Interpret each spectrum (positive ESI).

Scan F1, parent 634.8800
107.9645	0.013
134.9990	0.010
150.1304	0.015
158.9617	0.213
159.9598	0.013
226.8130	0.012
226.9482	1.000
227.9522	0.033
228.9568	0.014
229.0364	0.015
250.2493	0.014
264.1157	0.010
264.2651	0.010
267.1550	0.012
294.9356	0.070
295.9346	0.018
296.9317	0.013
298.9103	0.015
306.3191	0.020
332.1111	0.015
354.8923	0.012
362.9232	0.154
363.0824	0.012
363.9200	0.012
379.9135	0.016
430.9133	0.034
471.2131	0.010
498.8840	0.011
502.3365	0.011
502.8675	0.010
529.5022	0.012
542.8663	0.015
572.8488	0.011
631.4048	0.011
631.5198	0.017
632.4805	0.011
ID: Reads as inorganic or metal-containing ion. (p = 0.80). Observed at 12.7 min.

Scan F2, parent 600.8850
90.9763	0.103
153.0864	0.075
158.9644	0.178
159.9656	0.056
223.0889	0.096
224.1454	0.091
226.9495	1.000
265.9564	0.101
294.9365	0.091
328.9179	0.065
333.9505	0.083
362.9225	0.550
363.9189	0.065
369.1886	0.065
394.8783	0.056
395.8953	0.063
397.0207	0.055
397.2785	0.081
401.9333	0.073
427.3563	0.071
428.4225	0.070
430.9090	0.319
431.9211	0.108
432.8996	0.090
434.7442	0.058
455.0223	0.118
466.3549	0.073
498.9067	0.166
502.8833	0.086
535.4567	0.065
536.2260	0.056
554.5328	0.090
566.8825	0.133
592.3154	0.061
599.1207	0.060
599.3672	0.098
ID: Reads as inorganic or metal-containing ion. A better scan would help confirm this. (p = 0.76). Observed at 12.1 min.

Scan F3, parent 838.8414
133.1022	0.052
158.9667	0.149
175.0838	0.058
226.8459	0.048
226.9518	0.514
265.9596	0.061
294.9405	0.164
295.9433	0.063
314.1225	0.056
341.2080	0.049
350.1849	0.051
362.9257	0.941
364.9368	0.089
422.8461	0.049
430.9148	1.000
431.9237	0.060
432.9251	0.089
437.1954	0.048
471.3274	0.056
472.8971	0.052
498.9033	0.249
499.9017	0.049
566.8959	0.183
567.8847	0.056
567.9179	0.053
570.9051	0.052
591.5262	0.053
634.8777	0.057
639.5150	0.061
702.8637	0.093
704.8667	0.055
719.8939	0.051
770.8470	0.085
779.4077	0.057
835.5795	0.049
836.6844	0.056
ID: Probably not a sample metabolite as such: salt cluster ion, C12H8O20F6Na11+. (p = 0.92). Observed at 11.2 min.

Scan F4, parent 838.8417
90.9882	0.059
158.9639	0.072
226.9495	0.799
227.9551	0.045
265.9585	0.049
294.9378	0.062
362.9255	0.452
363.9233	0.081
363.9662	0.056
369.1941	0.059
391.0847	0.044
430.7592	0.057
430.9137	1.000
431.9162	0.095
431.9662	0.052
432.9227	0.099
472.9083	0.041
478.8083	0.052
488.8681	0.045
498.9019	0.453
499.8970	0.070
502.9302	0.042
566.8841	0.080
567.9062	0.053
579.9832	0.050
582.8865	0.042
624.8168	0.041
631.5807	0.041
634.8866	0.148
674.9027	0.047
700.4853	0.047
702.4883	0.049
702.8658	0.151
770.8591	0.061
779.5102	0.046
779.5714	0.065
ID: Probably not a sample metabolite as such: salt cluster ion, C12H12O24Na13+. (p = 0.71). Observed at 11.8 min.

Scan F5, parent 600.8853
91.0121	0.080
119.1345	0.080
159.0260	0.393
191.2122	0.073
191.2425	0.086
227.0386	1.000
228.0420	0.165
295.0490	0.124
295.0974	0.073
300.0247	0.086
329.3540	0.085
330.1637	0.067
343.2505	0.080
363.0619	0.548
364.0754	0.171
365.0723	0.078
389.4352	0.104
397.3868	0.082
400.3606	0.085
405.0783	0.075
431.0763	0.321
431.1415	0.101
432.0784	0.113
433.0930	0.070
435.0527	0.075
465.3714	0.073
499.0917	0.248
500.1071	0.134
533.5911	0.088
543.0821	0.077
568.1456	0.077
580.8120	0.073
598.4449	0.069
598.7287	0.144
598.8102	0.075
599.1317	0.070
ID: Reads as inorganic or metal-containing ion. A better scan would help confirm this. (p = 0.57). Observed at 12.0 min.

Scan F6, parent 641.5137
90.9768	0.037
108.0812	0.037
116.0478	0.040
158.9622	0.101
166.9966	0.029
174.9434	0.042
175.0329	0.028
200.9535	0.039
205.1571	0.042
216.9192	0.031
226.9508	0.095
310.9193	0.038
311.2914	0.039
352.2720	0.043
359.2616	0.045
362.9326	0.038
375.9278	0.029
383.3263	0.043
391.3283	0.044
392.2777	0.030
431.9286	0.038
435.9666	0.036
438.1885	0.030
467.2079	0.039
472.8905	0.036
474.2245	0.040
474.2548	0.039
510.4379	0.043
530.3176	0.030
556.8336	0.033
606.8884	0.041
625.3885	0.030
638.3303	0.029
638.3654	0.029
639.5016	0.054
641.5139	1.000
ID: Ion formula probably C39H70NaO5+. This spectrum alone may not be enough to confirm it. Observed at 12.4 min.

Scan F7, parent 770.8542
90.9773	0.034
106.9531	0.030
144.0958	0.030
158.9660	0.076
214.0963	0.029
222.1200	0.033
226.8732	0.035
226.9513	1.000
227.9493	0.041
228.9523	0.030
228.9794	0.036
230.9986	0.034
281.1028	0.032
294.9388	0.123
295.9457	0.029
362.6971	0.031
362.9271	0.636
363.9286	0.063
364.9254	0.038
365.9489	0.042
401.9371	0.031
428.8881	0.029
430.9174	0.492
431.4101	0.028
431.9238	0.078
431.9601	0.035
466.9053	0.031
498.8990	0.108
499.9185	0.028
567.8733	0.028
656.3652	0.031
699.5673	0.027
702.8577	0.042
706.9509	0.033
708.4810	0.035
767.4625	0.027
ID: Probably not a sample metabolite as such: salt cluster ion, C11H7O18F6Na10+. (p = 0.90). Observed at 12.3 min.

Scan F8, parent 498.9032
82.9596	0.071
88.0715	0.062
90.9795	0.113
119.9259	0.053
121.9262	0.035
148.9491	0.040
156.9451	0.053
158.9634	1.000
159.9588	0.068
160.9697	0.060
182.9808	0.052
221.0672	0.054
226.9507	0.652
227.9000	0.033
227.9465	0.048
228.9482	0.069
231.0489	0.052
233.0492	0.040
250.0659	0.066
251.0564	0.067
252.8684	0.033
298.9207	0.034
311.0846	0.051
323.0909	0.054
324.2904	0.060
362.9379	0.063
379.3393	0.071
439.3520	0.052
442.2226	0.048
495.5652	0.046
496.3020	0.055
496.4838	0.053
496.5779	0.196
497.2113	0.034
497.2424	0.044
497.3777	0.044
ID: Reads as inorganic or metal-containing ion. A better scan would help confirm this. (p = 0.74). Observed at 11.0 min.

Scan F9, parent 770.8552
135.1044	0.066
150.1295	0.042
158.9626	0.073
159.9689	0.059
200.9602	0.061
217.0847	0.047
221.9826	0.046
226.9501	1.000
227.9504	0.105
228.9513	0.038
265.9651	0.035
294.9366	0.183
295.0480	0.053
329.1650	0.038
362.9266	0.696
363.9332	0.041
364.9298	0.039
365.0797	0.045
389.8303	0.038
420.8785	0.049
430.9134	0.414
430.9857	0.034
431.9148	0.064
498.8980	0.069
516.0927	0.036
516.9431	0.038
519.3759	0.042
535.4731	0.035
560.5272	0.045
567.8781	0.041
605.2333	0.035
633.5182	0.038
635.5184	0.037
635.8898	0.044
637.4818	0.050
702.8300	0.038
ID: Probably not a sample metabolite as such: salt cluster ion, C11H7O18F6Na10+. A better scan would help confirm this. (p = 0.88). Observed at 11.2 min.

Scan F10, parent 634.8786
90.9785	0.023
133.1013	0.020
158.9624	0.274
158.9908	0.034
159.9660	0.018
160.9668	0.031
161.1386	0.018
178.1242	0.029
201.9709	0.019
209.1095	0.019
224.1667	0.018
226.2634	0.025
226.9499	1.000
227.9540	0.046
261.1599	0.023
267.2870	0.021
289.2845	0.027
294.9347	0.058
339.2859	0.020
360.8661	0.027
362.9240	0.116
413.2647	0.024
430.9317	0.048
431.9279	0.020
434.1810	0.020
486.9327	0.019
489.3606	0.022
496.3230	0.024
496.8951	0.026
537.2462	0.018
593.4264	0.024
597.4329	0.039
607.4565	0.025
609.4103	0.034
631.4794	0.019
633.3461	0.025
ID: Reads as inorganic or metal-containing ion. (p = 0.80). Observed at 11.0 min.

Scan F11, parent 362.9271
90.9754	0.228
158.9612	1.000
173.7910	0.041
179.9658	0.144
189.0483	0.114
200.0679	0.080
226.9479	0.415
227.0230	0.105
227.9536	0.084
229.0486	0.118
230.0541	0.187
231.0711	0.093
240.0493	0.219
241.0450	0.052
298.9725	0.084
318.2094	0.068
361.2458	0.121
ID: Reads as inorganic or metal-containing ion. (p = 0.80). Observed at 12.6 min.

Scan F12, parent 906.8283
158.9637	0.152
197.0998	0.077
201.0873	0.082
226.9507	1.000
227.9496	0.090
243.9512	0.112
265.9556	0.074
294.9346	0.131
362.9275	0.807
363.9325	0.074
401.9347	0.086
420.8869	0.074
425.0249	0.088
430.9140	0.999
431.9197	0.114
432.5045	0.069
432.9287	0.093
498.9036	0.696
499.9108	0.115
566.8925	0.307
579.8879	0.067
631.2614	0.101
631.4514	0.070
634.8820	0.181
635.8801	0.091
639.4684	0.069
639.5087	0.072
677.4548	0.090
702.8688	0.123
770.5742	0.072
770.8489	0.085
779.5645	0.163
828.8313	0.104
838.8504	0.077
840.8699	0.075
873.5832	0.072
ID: Probably not a sample metabolite as such: salt cluster ion, C13H13O26Na14+. (p = 0.90). Observed at 11.8 min.

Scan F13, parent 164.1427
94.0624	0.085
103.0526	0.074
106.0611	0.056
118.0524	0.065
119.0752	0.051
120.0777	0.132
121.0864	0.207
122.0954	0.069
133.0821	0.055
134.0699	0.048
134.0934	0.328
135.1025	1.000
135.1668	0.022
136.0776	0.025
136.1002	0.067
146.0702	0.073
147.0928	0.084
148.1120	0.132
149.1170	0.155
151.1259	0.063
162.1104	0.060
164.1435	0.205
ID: C11H18N+; most likely C11H17N as [M+H]+. No structure assigned. A better scan would help confirm this. (p = 0.88). Observed at 12.1 min.
Peaks:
164.1435 = C11H18N+ (precursor)
148.1120 = C10H14N+ loss of CH4
122.0954 = C8H12N+ loss of C3H6

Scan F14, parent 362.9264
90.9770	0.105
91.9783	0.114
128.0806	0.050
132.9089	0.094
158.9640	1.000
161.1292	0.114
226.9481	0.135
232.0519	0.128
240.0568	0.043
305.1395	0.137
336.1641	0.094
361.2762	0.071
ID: Reads as inorganic or metal-containing ion. A better scan would help confirm this. (p = 0.78). Observed at 11.0 min.

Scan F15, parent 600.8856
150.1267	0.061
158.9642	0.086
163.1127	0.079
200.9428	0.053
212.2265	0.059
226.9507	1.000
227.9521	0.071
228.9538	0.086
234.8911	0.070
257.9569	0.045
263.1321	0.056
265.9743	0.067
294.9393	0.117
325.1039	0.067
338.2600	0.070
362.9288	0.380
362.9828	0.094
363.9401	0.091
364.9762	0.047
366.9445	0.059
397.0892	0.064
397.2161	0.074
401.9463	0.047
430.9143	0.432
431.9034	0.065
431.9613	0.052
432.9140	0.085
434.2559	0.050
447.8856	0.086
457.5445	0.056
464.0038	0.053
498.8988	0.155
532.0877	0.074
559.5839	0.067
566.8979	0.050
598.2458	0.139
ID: Reads as inorganic or metal-containing ion. A better scan would help confirm this. (p = 0.71). Observed at 12.5 min.

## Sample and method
Organism listed for the study: Scleractinia
MS platform: maXis
Preparation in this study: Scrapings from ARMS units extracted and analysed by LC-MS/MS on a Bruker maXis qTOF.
Method: maXis qTOF LC-MS
Setting: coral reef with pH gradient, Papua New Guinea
Material: ARMS unit scrapings
Study: Papua New Guinea pH gradient ARMS
